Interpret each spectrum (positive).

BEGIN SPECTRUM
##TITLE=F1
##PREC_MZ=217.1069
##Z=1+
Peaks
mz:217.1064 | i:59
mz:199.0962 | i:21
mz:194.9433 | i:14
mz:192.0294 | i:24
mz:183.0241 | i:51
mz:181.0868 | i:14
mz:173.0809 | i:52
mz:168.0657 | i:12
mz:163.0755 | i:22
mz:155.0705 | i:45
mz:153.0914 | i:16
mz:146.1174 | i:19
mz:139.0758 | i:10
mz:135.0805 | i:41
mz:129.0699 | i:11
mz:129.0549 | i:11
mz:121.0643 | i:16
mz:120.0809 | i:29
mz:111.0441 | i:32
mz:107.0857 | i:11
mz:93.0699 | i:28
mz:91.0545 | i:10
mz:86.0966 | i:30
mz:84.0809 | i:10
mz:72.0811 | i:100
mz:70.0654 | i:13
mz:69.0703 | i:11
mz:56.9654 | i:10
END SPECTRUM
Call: Precursor loses H2O to 199.0962, 2 H2O to 181.0868, 3 H2O to 163.0755, CH2O2 + H2O to 153.0914. By mass alone: 129.0549 C6H9O3+, 120.0809 C8H10N+, 107.0857 C8H11+, 93.0699 C7H9+, 86.0966 C5H12N+, 84.0809 C5H10N+, 72.0811 C4H10N+, 70.0654 C4H8N+, 69.0703 C5H9+. Possible markers: 120.0809 (phenylalanine immonium), 86.0966 (leucine or isoleucine immonium). Formula: undetermined. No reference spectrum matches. tR 1.9 min.

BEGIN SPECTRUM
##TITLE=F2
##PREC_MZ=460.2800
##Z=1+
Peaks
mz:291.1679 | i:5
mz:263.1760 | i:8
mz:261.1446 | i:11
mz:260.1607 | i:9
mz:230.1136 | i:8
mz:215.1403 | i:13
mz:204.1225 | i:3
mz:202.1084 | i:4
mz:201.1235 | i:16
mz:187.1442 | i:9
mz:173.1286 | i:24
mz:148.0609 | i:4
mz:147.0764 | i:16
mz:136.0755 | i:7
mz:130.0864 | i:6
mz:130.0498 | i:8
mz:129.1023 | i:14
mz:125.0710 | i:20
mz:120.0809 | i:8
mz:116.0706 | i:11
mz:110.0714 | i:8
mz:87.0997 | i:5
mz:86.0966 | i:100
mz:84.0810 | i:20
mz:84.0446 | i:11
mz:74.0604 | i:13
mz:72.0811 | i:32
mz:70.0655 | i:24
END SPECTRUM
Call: Likely formula C20H37N5O7 ([M+H]+, ion C20H38N5O7+). This scan alone may not settle the call. tR 1.9 min.
Fragment ions: 70.0655 = C4H8N+; 72.0811 = C4H10N+; 74.0604 = C3H8NO+; 84.0446 = C4H6NO+; 84.0810 = C5H10N+; 86.0966 = C5H12N+; 110.0714 = C5H8N3+; 116.0706 = C5H10NO2+; 120.0809 = C8H10N+; 125.0710 = C6H9N2O+; 129.1023 = C6H13N2O+; 130.0498 = C5H8NO3+; 130.0864 = C6H12NO2+; 136.0755 = C8H10NO+; 147.0764 = C5H11N2O3+; 173.1286 = C8H17N2O2+; 187.1442 = C9H19N2O2+; 201.1235 = C9H17N2O3+; 215.1403 = C10H19N2O3+; 230.1136 = C9H16N3O4+; 260.1607 = C11H22N3O4+; 261.1446 = C11H21N2O5+; 263.1760 = C15H23N2O2+

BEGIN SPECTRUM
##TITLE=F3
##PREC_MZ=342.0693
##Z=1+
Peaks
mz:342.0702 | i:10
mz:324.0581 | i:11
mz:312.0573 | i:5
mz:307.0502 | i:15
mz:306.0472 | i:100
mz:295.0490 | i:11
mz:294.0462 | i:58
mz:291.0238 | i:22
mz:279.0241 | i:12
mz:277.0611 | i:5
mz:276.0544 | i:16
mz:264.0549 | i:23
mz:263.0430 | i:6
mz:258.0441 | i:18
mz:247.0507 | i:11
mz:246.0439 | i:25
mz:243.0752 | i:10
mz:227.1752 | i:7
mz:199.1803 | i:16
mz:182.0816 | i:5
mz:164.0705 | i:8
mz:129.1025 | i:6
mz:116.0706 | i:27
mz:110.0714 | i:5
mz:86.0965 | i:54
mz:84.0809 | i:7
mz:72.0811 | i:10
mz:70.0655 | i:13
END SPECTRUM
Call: Precursor loses H2O to 324.0581, 2 H2O to 306.0472. By mass alone: 129.1025 C6H13N2O+, 116.0706 C5H10NO2+, 86.0965 C5H12N+, 84.0809 C5H10N+, 72.0811 C4H10N+, 70.0655 C4H8N+. Possible markers: 86.0965 (leucine or isoleucine immonium). Formula: undetermined. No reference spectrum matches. tR 1.9 min.

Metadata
Organism: Rattus norvegicus
MS platform: Q Exactive
Material: feces
Project: ONR RatStudy
MassIVE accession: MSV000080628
